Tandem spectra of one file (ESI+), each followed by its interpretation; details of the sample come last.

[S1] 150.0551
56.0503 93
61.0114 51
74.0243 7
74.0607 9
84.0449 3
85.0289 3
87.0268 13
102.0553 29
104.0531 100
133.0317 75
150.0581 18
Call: Ion formula C8H8NO2+; adduct and structure open. Another ion of the same compound would help confirm this. Elutes at 70 s.

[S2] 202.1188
58.0659 3
59.0738 3
60.0816 15 C3H10N+
70.0659 100 C4H8N+
71.0499 25 C4H7O+
71.0611 64 C3H7N2+
84.0814 5 C5H10N+
88.0763 13 C4H10NO+
88.0876 6 C3H10N3+
97.0079 3
103.0550 2
114.0555 2
115.0390 2
127.0322 12
130.0085 2
130.0654 7
133.0078 6
140.1181 5 C7H14N3+ (CH2O3 lost)
148.0188 3
151.0178 2
158.0600 18
158.1288 7 C7H16N3O+ (CO2 lost)
159.0676 3
161.0026 10
175.0455 3
175.0870 3
179.0129 5
186.1062 7
202.1187 67 C8H16N3O3+ (precursor)
Call: Tentatively 2-Oxo-5-(3,3-dimethylguanidine-1-yl)pentanoic acid, CN(C)C(N)=NCCCC(=O)C(=O)O (C8H15N3O3, [M+H]+). Likely class: Carboxylic acids and derivatives. Elutes at 77 s.
Ranked candidates for C8H15N3O3 [M+H]+: 2-Oxo-5-(3,3-dimethylguanidine-1-yl)pentanoic acid, CN(C)C(N)=NCCCC(=O)C(=O)O, p=58% | 5-(3,3'-dimethylguanidino)-2-oxopentanoate, CN=C(NC)NCCCC(=O)C(=O)O, p=33% | something else, p=9%

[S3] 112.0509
55.0551 1
68.0501 1
69.0456 6 C3H5N2+ (HNCO lost)
70.0295 12 C3H4NO+ (CH2N2 lost)
83.0867 1
95.0245 12 C4H3N2O+ (NH3 lost)
96.0085 4
112.0510 100 C4H6N3O+ (precursor)
Call: Likely Cytosine, N=c1ccnc(O)[nH]1 (C4H5N3O, [M+H]+). Likely class: Diazines. Elutes at 71 s.
Ranked candidates for C4H5N3O [M+H]+: Cytosine, N=c1ccnc(O)[nH]1, p=72% | Isocytosine, Nc1nc(=O)cc[nH]1, p=4% | something else, p=24%

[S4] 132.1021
53.0395 4
56.0503 4 C3H6N+ (C3H8O2 lost)
57.0342 4
58.9957 10
61.0115 58
68.0502 3
69.0152 3
69.0707 50 C5H9+ (CH5NO2 lost)
73.0655 9 C4H9O+ (C2H5NO lost)
74.0608 4 C3H8NO+ (C3H6O lost)
75.0268 4
77.0060 3
79.0548 16 C6H7+ (2 H2O + NH3 lost)
85.0112 4
85.0291 11
86.0605 8 C4H8NO+ (C2H6O lost)
86.0971 14 C5H12N+ (CH2O2 lost)
87.0269 74
87.0559 3
90.0556 100 C3H8NO2+ (C3H6 lost)
96.0815 12 C6H10N+ (2 H2O lost)
97.0653 8 C6H9O+ (H2O + NH3 lost)
102.0556 2
104.8469 3
105.0008 3
105.0371 3
114.0917 57 C6H12NO+ (H2O lost)
115.0758 7 C6H11O2+ (NH3 lost)
132.1021 19 C6H14NO2+ (precursor)
Call: Ion C6H14NO2+, likely [M+H]+ of C6H13NO2; structure open. Elutes at 73 s.
Ranked candidates for C6H13NO2 [M+H]+: Aminocaproic acid, NCCCCCC(=O)O, p=10% | 4-amino-2-hydroxyhexan-3-one, CCC(N)C(=O)C(C)O, p=3% | something else, p=87%

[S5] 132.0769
56.0503 6 C3H6N+ (CH4N2O2 lost)
57.0342 3
58.9958 4
61.0115 22
69.0090 2
69.0705 6
74.0607 7 C3H8NO+ (CH2N2O lost)
79.0549 2
85.0293 3
86.0606 8
86.0971 20
87.0269 22
87.0560 4
90.0556 100 C3H8NO2+ (CH2N2 lost)
102.0553 3
105.0375 2
114.0919 5
132.0769 58 C4H10N3O2+ (precursor)
Call: Likely Creatine, CN(CC(=O)O)C(=N)N (C4H9N3O2, [M+H]+). Likely class: Carboxylic acids and derivatives. Elutes at 76 s.
Ranked candidates for C4H9N3O2 [M+H]+: Creatine, CN(CC(=O)O)C(=N)N, p=73% | something else, p=27%

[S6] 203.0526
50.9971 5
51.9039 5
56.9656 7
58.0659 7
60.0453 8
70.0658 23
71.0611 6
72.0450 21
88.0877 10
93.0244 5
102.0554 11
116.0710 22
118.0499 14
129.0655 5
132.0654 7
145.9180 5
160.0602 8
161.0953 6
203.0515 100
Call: Not annotated. Elutes at 66 s.

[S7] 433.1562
56.0504 26 C3H6N+
60.0452 7 C2H6NO+
67.8874 7
70.0659 7 C4H8N+
74.0609 16 C3H8NO+
81.0067 2
82.0658 3 C5H8N+
86.0607 26 C4H8NO+
88.0399 13 C3H6NO2+
91.0282 2
99.0921 4 C5H11N2+
102.0555 9 C4H8NO2+
104.0711 2
107.8830 2
114.0553 23 C5H8NO2+
116.0708 3 C5H10NO2+
121.1546 2
130.0501 10 C5H8NO3+
132.0657 62 C5H10NO3+
143.0816 21 C6H11N2O2+
160.0605 56 C6H10NO4+
171.0766 35 C7H11N2O3+
241.1042 3 C7H17N2O7+
247.0947 3 C9H15N2O6+
300.1190 26
433.1567 100 C16H25N4O10+ (precursor)
Call: Best ion formula, uncertain: C16H25N4O10+. Elutes at 73 s.

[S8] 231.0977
56.0503 17 C3H6N+
58.0660 31 C3H8N+
70.0659 53 C4H8N+
72.0450 5 C3H6NO+
72.0816 18 C4H10N+
73.0291 4 C3H5O2+
74.0607 4
84.0815 12 C5H10N+
85.0766 4
98.0606 3
98.0845 7
102.0555 43 C4H8NO2+
113.1078 19 C6H13N2+
114.0552 2
116.0710 100 C5H10NO2+
130.0737 3
130.0866 4
157.0973 49 C7H13N2O2+ (C2H2O3 lost)
159.1130 9 C7H15N2O2+ (C2O3 lost)
185.0924 16 C8H13N2O3+ (CH2O2 lost)
203.1028 64
213.0873 7 C9H13N2O4+ (H2O lost)
231.0977 28 C9H15N2O5+ (precursor)
Call: Ion C9H15N2O5+, likely [M+H]+ of C9H14N2O5; structure open. Likely class: Carboxylic acids and derivatives. Elutes at 68 s.

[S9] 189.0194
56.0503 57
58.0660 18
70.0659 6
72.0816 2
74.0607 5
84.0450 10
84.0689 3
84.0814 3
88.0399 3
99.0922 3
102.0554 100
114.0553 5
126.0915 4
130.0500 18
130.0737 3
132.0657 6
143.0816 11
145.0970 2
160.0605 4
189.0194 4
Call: Ion formula C5H10NaO4S+; adduct and structure open. Another ion of the same compound would help confirm this. Some main peaks are unassigned, so the spectrum may be mixed. Elutes at 70 s.

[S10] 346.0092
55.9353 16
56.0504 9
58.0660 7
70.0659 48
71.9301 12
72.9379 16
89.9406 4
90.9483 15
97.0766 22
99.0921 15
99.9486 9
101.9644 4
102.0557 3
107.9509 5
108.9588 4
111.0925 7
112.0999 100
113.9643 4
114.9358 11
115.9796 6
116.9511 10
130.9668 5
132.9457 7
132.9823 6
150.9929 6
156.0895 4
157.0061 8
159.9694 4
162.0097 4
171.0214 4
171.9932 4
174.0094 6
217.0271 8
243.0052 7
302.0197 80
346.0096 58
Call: Likely iron adduct ion: FeC10H14N2O8+. Elutes at 73 s.

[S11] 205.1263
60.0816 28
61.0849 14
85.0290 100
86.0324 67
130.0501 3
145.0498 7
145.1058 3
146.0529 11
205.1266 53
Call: Ion formula C9H18NO4+; adduct and structure open. Likely class: Carboxylic acids and derivatives. The selected precursor is its M+1 isotope peak. Elutes at 71 s.

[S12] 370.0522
55.0023 4
69.0704 5 C5H9+
74.9545 5
74.9588 4
81.0706 7 C6H9+
83.0859 5 C6H11+
95.0860 5 C7H11+
97.0291 13 C5H5O2+
110.0718 14 C5H8N3+
119.0108 25 C5H4NaO2+
120.9664 35
136.0620 17
142.0702 4
147.1172 8
158.0439 54
161.1327 8
234.9984 8
250.0931 11 C8H13N5NaO3+
263.1881 4
272.0781 6 C10H11N5NaO3+ (H3PO4 lost)
370.0526 100 C10H14N5NaO7P+ (precursor)
Call: Tentatively adenosine 5'-monophosphate, Nc1ncnc2c1ncn2C1OC(COP(=O)(O)O)C(O)C1O (C10H14N5O7P, [M+Na]+). Likely class: Purine nucleotides. Elutes at 69 s.
Ranked candidates for C10H14N5O7P [M+Na]+: adenosine 5'-monophosphate, Nc1ncnc2c1ncn2C1OC(COP(=O)(O)O)C(O)C1O, p=67% | 3'-AMP, Nc1ncnc2c1ncn2C1OC(CO)C(OP(=O)(O)O)C1O, p=3% | something else, p=30%

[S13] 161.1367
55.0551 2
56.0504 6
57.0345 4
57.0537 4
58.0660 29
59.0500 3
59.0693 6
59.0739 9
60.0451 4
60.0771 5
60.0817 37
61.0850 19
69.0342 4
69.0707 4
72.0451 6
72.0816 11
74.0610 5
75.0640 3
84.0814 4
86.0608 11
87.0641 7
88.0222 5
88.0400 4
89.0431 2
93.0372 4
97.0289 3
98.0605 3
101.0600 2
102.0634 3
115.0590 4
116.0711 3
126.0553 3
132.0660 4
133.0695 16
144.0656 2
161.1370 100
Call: Ion formula C8H18NO2+; adduct and structure open. The selected precursor is its M+1 isotope peak. Elutes at 78 s.

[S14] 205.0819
56.0503 17 C3H6N+
60.0817 25 C3H10N+
61.0850 12
85.0291 100 C4H5O2+
86.0324 69
102.0554 8 C4H8NO2+
130.0501 48 C5H8NO3+ (C2H5NO2 lost)
133.0079 8
145.0493 5
145.1051 2
146.0529 10
151.0183 8
177.0341 2
177.0871 2
187.0182 3
205.0826 4 C7H13N2O5+ (precursor)
Call: Ion C7H13N2O5+, likely [M+H]+ of C7H12N2O5; structure open. Likely class: Carboxylic acids and derivatives. Elutes at 76 s.
Ranked candidates for C7H12N2O5 [M+H]+: glycyl-glutamate, NCC(=O)NC(CCC(=O)O)C(=O)O, p=16% | Glutamylglycine, NC(CCC(=O)NCC(=O)O)C(=O)O, p=6% | 2-amino-5-(2-aminoacetyl)oxy-5-oxopentanoic acid, NCC(=O)OC(=O)CCC(N)C(=O)O, p=5% | something else, p=73%

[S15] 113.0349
67.0551 3
68.0501 1
70.0295 42 C3H4NO+ (HNCO lost)
70.0659 4
85.0654 1
85.0766 1
95.0246 3 C4H3N2O+ (H2O lost)
96.0085 19 C4H2NO2+ (NH3 lost)
96.0451 2
113.0349 100 C4H5N2O2+ (precursor)
Call: Likely Uracil, O=c1cc[nH]c(=O)[nH]1 (C4H4N2O2, [M+H]+). Likely class: Diazines. Elutes at 71 s.
Ranked candidates for C4H4N2O2 [M+H]+: Uracil, O=c1cc[nH]c(=O)[nH]1, p=80% | something else, p=20%

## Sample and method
Species: Mus musculus
Instrument: Q Exactive
Preparation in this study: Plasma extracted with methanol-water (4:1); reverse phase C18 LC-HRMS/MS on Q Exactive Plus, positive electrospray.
Sample metadata: method: C18 positive, Q Exactive Plus; material: blood plasma; extract: methanol-water (4:1); strain: C57Bl/6j; health: healthy; treatment: antibiotics
Study: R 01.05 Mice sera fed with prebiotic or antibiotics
Tags: C57Bl/6, Mice, plasma
